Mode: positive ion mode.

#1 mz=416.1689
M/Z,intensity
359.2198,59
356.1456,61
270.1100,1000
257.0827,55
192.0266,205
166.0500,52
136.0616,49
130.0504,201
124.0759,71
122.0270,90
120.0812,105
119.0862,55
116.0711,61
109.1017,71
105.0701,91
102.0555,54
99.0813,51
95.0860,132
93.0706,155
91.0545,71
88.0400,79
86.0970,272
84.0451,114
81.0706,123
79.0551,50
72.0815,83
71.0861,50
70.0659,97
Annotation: Small ions: 130.0504 C5H8NO3+, 124.0759 C7H10NO+, 120.0812 C8H10N+, 119.0862 C9H11+, 116.0711 C5H10NO2+, 109.1017 C8H13+, 105.0701 C8H9+, 102.0555 C4H8NO2+, 95.0860 C7H11+, 93.0706 C7H9+, 91.0545 C7H7+, 88.0400 C3H6NO2+, 86.0970 C5H12N+, 84.0451 C4H6NO+, 81.0706 C6H9+, 72.0815 C4H10N+, 71.0861 C5H11+. Possible markers: 86.0970 (leucine or isoleucine immonium). Ranked ion formulas (unconfirmed): C22H26NO7+, score 0.17. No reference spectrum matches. Retention 11.8 min.

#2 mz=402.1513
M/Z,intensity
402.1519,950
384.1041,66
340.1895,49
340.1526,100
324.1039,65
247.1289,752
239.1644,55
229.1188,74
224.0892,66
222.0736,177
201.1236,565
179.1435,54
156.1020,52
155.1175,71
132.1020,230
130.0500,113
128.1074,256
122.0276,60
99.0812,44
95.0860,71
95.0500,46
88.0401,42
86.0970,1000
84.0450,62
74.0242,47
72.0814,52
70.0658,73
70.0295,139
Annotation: Best ion formula, uncertain: C19H25NNaO7+. This ion alone may not settle the call. Retention 11.9 min.
Fragment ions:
- 402.1519: C19H25NNaO7+ precursor
- 340.1526: C18H23NNaO4+ (loss of CH2O3)
- 239.1644: C14H23O3+
- 224.0892: C9H15NNaO4+
- 222.0736: C9H13NNaO4+
- 179.1435: C12H19O+
- 156.1020: C8H14NO2+
- 132.1020: C6H14NO2+
- 130.0500: C5H8NO3+
- 128.1074: C7H14NO+
- 99.0812: C6H11O+
- 95.0860: C7H11+
- 95.0500: C6H7O+
- 88.0401: C3H6NO2+
- 86.0970: C5H12N+
- 84.0450: C4H6NO+
- 74.0242: C2H4NO2+
- 72.0814: C4H10N+
- 70.0658: C4H8N+
- 70.0295: C3H4NO+

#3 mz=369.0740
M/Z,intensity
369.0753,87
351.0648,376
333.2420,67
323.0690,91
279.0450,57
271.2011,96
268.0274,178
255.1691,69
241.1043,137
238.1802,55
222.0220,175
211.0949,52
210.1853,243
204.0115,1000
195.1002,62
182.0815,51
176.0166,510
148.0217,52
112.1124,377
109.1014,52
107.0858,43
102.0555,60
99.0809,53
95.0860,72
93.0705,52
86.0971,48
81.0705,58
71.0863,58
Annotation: Neutral losses: H2O to 351.0648. Small ions: 112.1124 C7H14N+, 109.1014 C8H13+, 102.0555 C4H8NO2+, 99.0809 C6H11O+, 95.0860 C7H11+, 93.0705 C7H9+, 81.0705 C6H9+. No confident formula. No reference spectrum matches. Retention 11.6 min.

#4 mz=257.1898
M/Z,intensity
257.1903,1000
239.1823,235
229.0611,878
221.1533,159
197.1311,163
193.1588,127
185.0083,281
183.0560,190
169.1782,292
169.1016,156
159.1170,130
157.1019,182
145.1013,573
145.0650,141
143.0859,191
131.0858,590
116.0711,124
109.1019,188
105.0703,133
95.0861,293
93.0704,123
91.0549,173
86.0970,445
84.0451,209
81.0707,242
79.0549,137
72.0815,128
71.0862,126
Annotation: Small ions: 169.1016 C13H13+, 159.1170 C12H15+, 157.1019 C12H13+, 145.1013 C11H13+, 143.0859 C11H11+, 131.0858 C10H11+, 109.1019 C8H13+, 105.0703 C8H9+, 95.0861 C7H11+, 93.0704 C7H9+, 91.0549 C7H7+, 79.0549 C6H7+, 71.0862 C5H11+. Possible markers: 91.0549 (benzyl or tropylium). No confident formula. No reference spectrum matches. Retention 11.6 min.

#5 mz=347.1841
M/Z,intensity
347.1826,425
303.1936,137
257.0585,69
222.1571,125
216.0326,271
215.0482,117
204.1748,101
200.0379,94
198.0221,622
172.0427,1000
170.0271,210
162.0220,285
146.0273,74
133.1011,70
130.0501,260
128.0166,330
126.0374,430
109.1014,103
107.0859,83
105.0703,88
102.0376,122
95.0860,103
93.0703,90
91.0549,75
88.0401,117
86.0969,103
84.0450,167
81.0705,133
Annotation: Small ions: 133.1011 C10H13+, 130.0501 C5H8NO3+, 109.1014 C8H13+, 107.0859 C8H11+, 105.0703 C8H9+, 95.0860 C7H11+, 93.0703 C7H9+, 91.0549 C7H7+, 86.0969 C5H12N+, 84.0450 C4H6NO+, 81.0705 C6H9+. Possible markers: 84.0450 (glutamate or glutamine fragment). No confident formula. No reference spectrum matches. Retention 11.6 min.

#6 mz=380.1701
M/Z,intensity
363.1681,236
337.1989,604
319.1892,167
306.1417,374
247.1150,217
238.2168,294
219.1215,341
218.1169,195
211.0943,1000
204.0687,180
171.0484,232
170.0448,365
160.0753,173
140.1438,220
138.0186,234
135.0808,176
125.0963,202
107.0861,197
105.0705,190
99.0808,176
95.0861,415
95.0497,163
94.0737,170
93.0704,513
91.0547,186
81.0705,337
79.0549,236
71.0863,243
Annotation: Composition C19H26NO7+; not identified further. Retention 11.6 min.
Fragment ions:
- 363.1681: C19H25NO6+•
- 170.0448: C7H8NO4+
- 160.0753: C10H10NO+
- 140.1438: C9H18N+
- 138.0186: C6H4NO3+
- 135.0808: C9H11O+
- 125.0963: C8H13O+
- 107.0861: C8H11+
- 105.0705: C8H9+
- 99.0808: C6H11O+
- 95.0861: C7H11+
- 95.0497: C6H7O+
- 93.0704: C7H9+
- 91.0547: C7H7+
- 81.0705: C6H9+
- 79.0549: C6H7+
- 71.0863: C5H11+

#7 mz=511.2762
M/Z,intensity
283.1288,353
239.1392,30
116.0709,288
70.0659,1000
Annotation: Ion C24H39N4O8+, likely [M+H]+ of C24H38N4O8; structure open. This scan alone may not settle the call. Retention 11.9 min.
Fragment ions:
- 283.1288: C13H19N2O5+
- 116.0709: C5H10NO2+
- 70.0659: C4H8N+

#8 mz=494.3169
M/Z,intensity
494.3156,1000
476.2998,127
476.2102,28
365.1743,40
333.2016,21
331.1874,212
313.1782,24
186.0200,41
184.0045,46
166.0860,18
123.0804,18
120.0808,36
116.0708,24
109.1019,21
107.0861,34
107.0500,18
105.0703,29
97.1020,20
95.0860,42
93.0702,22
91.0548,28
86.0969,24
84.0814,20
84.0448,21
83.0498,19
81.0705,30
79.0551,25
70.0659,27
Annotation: Small ions: 123.0804 C8H11O+, 120.0808 C8H10N+, 116.0708 C5H10NO2+, 109.1019 C8H13+, 107.0861 C8H11+, 105.0703 C8H9+, 95.0860 C7H11+, 93.0702 C7H9+, 91.0548 C7H7+, 86.0969 C5H12N+, 84.0814 C5H10N+, 84.0448 C4H6NO+, 83.0498 C5H7O+, 81.0705 C6H9+. Possible markers: 120.0808 (phenylalanine immonium). No confident formula. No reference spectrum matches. Retention 11.7 min.

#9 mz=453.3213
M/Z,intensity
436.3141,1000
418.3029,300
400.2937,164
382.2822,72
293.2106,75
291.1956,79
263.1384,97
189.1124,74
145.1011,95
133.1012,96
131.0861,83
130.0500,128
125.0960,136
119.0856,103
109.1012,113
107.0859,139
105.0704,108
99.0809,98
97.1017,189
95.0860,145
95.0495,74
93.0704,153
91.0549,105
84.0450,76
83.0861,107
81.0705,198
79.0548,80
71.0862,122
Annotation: Ion C26H45O6+, likely [M+H]+ of C26H44O6; structure open. This scan alone may not settle the call. Retention 11.6 min.
Fragment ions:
- 291.1956: C18H27O3+
- 189.1124: C9H17O4+
- 145.1011: C11H13+
- 133.1012: C10H13+
- 131.0861: C10H11+
- 125.0960: C8H13O+
- 119.0856: C9H11+
- 109.1012: C8H13+
- 107.0859: C8H11+
- 105.0704: C8H9+
- 99.0809: C6H11O+
- 97.1017: C7H13+
- 95.0860: C7H11+
- 95.0495: C6H7O+
- 93.0704: C7H9+
- 91.0549: C7H7+
- 83.0861: C6H11+
- 81.0705: C6H9+
- 79.0548: C6H7+
- 71.0862: C5H11+

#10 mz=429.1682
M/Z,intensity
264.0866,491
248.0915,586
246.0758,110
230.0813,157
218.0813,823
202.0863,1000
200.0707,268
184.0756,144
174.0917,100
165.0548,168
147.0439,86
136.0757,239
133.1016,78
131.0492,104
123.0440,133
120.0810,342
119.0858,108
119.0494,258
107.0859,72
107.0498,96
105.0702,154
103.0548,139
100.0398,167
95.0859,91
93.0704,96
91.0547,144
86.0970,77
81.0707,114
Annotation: Small ions: 136.0757 C8H10NO+, 133.1016 C10H13+, 123.0440 C7H7O2+, 120.0810 C8H10N+, 119.0858 C9H11+, 107.0859 C8H11+, 107.0498 C7H7O+, 105.0702 C8H9+, 103.0548 C8H7+, 100.0398 C4H6NO2+, 95.0859 C7H11+, 93.0704 C7H9+, 91.0547 C7H7+, 86.0970 C5H12N+. Possible markers: 136.0757 (tyrosine immonium), 120.0810 (phenylalanine immonium). Ranked ion formulas (unconfirmed): C19H29N2O7S+, score 0.09. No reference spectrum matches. Retention 11.6 min.

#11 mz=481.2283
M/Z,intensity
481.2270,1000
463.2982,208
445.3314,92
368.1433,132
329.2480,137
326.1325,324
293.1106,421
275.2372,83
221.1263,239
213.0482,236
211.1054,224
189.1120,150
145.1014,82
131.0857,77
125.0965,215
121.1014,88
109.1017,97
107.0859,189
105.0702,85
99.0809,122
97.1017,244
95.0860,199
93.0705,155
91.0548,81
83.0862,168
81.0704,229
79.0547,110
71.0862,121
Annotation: Small ions: 145.1014 C11H13+, 131.0857 C10H11+, 125.0965 C8H13O+, 121.1014 C9H13+, 109.1017 C8H13+, 107.0859 C8H11+, 105.0702 C8H9+, 99.0809 C6H11O+, 97.1017 C7H13+, 95.0860 C7H11+, 93.0705 C7H9+, 91.0548 C7H7+, 83.0862 C6H11+, 81.0704 C6H9+, 79.0547 C6H7+, 71.0862 C5H11+. Possible markers: 91.0548 (benzyl or tropylium). No confident formula. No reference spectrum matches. Retention 11.8 min.

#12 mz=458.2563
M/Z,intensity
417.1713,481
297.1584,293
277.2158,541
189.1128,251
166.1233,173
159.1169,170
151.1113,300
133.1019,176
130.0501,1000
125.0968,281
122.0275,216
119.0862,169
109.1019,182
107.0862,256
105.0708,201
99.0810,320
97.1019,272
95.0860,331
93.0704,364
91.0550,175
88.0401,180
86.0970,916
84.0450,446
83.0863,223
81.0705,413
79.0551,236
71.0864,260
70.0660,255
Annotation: Small ions: 166.1233 C10H16NO+, 159.1169 C12H15+, 133.1019 C10H13+, 130.0501 C5H8NO3+, 125.0968 C8H13O+, 119.0862 C9H11+, 109.1019 C8H13+, 107.0862 C8H11+, 99.0810 C6H11O+, 97.1019 C7H13+, 95.0860 C7H11+, 93.0704 C7H9+, 86.0970 C5H12N+, 84.0450 C4H6NO+, 81.0705 C6H9+. Possible markers: 86.0970 (leucine or isoleucine immonium), 84.0450 (glutamate or glutamine fragment). Ranked ion formulas (unconfirmed): C23H40NO6S+, score 0.35. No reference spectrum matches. Retention 11.7 min.

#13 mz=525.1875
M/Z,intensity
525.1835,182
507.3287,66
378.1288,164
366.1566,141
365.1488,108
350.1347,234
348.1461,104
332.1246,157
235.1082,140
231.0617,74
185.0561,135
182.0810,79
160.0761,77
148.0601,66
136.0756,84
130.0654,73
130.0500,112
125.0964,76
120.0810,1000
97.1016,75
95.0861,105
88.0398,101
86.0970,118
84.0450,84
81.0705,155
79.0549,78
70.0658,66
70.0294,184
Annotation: Small ions: 136.0756 C8H10NO+, 130.0654 C9H8N+, 130.0500 C5H8NO3+, 125.0964 C8H13O+, 120.0810 C8H10N+, 97.1016 C7H13+, 95.0861 C7H11+, 88.0398 C3H6NO2+, 86.0970 C5H12N+, 84.0450 C4H6NO+, 81.0705 C6H9+, 79.0549 C6H7+, 70.0658 C4H8N+, 70.0294 C3H4NO+. Possible markers: 120.0810 (phenylalanine immonium). Ranked ion formulas (unconfirmed): C28H33N2O4S2+, score 0.10. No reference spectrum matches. Retention 11.8 min.

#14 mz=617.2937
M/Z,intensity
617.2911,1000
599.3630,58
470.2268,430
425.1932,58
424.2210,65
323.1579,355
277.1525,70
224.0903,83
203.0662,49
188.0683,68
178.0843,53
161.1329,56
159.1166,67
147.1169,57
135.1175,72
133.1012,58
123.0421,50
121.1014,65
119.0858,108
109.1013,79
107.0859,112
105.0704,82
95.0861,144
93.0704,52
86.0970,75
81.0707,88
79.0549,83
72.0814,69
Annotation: Small ions: 161.1329 C12H17+, 159.1166 C12H15+, 147.1169 C11H15+, 135.1175 C10H15+, 133.1012 C10H13+, 121.1014 C9H13+, 119.0858 C9H11+, 109.1013 C8H13+, 107.0859 C8H11+, 105.0704 C8H9+, 95.0861 C7H11+, 93.0704 C7H9+, 86.0970 C5H12N+, 79.0549 C6H7+, 72.0814 C4H10N+. Possible markers: 86.0970 (leucine or isoleucine immonium). No confident formula. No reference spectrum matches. Retention 11.7 min.

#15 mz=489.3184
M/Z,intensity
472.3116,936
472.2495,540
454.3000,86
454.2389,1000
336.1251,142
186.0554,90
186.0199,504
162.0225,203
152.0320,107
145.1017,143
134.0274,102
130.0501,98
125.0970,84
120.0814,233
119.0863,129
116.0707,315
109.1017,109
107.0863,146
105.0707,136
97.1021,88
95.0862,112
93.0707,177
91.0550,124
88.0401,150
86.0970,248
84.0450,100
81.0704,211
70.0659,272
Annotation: Small ions: 145.1017 C11H13+, 130.0501 C5H8NO3+, 120.0814 C8H10N+, 119.0863 C9H11+, 116.0707 C5H10NO2+, 109.1017 C8H13+, 95.0862 C7H11+, 91.0550 C7H7+, 86.0970 C5H12N+, 84.0450 C4H6NO+, 81.0704 C6H9+. Possible markers: 120.0814 (phenylalanine immonium), 86.0970 (leucine or isoleucine immonium). No confident formula. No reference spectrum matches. Retention 11.8 min.

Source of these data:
Sample origin: Streptomyces pratensis
Mass spectrometer: Q Exactive
Extract: PBS
Genotype: wild type
Medium: SY
Study: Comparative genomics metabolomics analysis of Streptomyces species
